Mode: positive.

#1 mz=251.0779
234.9514:72 | 232.0642:4 | 216.9381:8 | 198.9304:7 | 174.9823:4 | 138.0469:7 | 137.0458:100 (C5H5N4O+ loss of C5H6O3) | 136.0760:3 | 122.0838:3 | 119.0357:3 | 95.0597:4
Call: Ion formula probably C10H11N4O4+. Confidence 0.65. Eluted at 1.8 min.
Possible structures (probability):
  O=c1[nH]cnc2c1ncn2C1C=C(O)C(CO)O1 as [M+H]+ (in silico) (0.10)
  Inosine, O=c1nc[nH]c2c1ncn2C1OC(CO)C(O)C1O as [M+H-H2O]+ (0.07)
  O=c1[nH]cnc2c1ncn2C1OC(CO)=CC1O as [M+H]+ (0.07)
  not listed (0.76)

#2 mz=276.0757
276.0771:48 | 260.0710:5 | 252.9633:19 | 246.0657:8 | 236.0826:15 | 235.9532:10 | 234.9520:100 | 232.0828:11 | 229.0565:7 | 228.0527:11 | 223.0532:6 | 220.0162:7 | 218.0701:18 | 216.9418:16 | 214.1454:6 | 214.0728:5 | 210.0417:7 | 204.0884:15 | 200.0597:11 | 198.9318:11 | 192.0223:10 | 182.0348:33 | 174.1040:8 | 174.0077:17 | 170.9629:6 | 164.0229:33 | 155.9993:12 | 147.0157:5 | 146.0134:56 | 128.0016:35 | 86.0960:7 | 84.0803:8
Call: Fragments with one fitting formula: 86.0960 C5H12N+, 84.0803 C5H10N+. Eluted at 2.0 min.

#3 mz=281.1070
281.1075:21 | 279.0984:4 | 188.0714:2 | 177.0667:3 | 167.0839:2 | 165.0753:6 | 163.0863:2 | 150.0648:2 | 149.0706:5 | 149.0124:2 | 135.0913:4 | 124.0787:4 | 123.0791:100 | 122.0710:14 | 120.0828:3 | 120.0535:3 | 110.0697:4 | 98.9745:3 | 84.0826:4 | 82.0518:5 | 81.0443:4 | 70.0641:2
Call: Fragments with one fitting formula: 122.0710 C6H8N3+. Ranked ion formulas (unconfirmed): C12H17N4O2S+, score 0.33. Eluted at 2.5 min.

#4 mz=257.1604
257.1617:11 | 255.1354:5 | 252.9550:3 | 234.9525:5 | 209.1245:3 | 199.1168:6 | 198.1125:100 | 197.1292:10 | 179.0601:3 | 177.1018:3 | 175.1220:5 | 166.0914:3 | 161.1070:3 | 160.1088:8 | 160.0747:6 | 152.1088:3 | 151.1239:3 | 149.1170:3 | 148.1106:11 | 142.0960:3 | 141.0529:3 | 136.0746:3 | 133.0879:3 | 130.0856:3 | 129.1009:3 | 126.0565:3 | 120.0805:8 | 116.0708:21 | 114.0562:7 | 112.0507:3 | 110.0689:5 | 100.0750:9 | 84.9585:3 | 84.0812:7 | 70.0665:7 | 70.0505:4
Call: Fragments with one fitting formula: 120.0805 C8H10N+, 116.0708 C5H10NO2+, 84.0812 C5H10N+. Eluted at 2.5 min.

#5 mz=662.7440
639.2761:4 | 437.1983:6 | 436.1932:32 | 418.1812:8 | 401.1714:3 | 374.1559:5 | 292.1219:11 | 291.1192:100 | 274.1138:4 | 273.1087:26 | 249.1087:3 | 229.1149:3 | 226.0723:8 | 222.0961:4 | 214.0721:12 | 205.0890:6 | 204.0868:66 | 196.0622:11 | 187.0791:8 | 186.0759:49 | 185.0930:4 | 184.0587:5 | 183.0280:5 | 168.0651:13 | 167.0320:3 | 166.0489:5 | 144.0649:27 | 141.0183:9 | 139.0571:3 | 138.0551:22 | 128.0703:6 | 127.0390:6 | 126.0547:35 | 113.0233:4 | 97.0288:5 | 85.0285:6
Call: Fragments with one fitting formula: 141.0183 C6H5O4+, 138.0551 C7H8NO2+, 128.0703 C6H10NO2+, 127.0390 C6H7O3+, 126.0547 C6H8NO2+, 85.0285 C4H5O2+. Eluted at 2.6 min.

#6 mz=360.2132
358.1517:6 | 281.1182:6 | 258.1193:5 | 258.0902:7 | 247.1290:20 (C10H19N2O5+ loss of C6H11NO) | 233.0909:18 | 225.1240:16 (C11H17N2O3+ loss of C5H13NO3) | 218.0924:5 | 213.1631:6 | 212.0848:6 | 201.1227:7 (C9H17N2O3+ loss of C7H13NO3) | 192.0595:5 | 186.1046:6 | 185.1658:61 (C10H21N2O+ loss of C6H9NO5) | 166.1051:6 | 160.0795:5 | 156.0787:6 | 148.0606:36 (C5H10NO4+) | 147.1155:7 | 147.0456:7 | 136.0726:7 (C3H10N3O3+) | 130.0867:15 (C6H12NO2+) | 130.0507:6 (C5H8NO3+) | 129.1041:23 | 128.0712:13 (C6H10NO2+) | 116.0715:14 (C5H10NO2+) | 114.0669:11 (C4H8N3O+) | 112.0747:5 | 110.0697:9 | 102.0537:8 | 87.0998:6 | 86.0968:100 (C5H12N+) | 84.0801:20 (C5H10N+) | 84.0436:8 (C4H6NO+) | 72.0800:15 (C4H10N+) | 69.0705:6 (C5H9+)
Call: [M+H]+ of C16H29N3O6; a weak lead is Leu-Val-Glu, CC(C)CC(N)C(=O)NC(C(=O)NC(CCC(=O)O)C(=O)O)C(C)C or something close to it. Confidence 0.51. Eluted at 2.6 min.
Possible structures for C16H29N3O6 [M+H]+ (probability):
  Leu-Val-Glu, CC(C)CC(N)C(=O)NC(C(=O)NC(CCC(=O)O)C(=O)O)C(C)C (0.06)
  Ile-Val-Glu, CCC(C)C(N)C(=O)NC(C(=O)NC(CCC(=O)O)C(=O)O)C(C)C (0.06)
  not listed (0.88)

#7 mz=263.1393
263.1392:60 (precursor) | 233.0923:4 (C12H13N2O3+ loss of C2H6) | 219.1083:2 | 218.1155:2 | 204.0933:4 | 203.0810:2 | 187.0902:2 | 176.0439:2 | 175.0660:2 | 166.0663:3 | 165.1012:8 | 164.1054:10 | 164.0905:10 | 163.0869:100 (C9H11N2O+ loss of C5H8O2) | 162.0810:3 | 160.0759:2 | 159.0917:3 | 146.0836:18 (C9H10N2+•) | 146.0608:7 (C9H8NO+ loss of C5H11NO2) | 145.0759:25 (C9H9N2+ loss of C5H10O3) | 144.0790:5 | 136.0779:2 | 134.0600:3 | 133.0758:4 (C8H9N2+ loss of C6H10O3) | 131.0657:2 | 129.1038:4 | 121.0860:2 | 120.0813:10 (C8H10N+ loss of C6H9NO3) | 119.0641:4 | 118.0644:4 | 110.0725:4 | 101.0586:6 | 86.0959:5 (C5H12N+ loss of C9H7NO3) | 84.0811:9 (C5H10N+ loss of C9H9NO3) | 84.0467:3 | 70.0661:2
Call: Ion formula probably C14H19N2O3+. Confidence 0.67. Eluted at 2.7 min.
Possible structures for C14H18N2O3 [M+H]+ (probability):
  CC(C)C(NC(=O)C=Cc1ccc(N)cc1)C(=O)O (0.17)
  not listed (0.83)

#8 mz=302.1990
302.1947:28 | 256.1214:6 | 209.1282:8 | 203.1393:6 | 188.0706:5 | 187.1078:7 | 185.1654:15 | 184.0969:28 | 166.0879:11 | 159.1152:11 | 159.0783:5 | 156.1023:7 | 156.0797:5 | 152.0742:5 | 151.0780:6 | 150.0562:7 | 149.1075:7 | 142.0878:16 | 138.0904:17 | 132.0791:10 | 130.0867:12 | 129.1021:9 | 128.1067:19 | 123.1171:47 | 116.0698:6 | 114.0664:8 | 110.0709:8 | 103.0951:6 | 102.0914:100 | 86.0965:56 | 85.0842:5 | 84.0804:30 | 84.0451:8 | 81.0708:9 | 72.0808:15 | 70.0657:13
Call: Fragments with one fitting formula: 149.1075 C9H13N2+, 129.1021 C6H13N2O+, 128.1067 C7H14NO+, 123.1171 C9H15+, 114.0664 C4H8N3O+, 110.0709 C5H8N3+, 102.0914 C5H12NO+, 86.0965 C5H12N+, 84.0804 C5H10N+, 72.0808 C4H10N+, 70.0657 C4H8N+. Often a marker: 86.0965 (leucine or isoleucine immonium), 84.0804 (lysine or pipecolate immonium); isomers are possible. Eluted at 2.7 min.

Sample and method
Sample origin: Mus musculus
MS platform: maXis
Preparation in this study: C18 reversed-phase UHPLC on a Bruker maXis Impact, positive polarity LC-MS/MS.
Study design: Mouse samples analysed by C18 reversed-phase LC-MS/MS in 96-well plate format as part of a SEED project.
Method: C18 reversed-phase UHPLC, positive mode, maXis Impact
Project: SEED - select analysis files
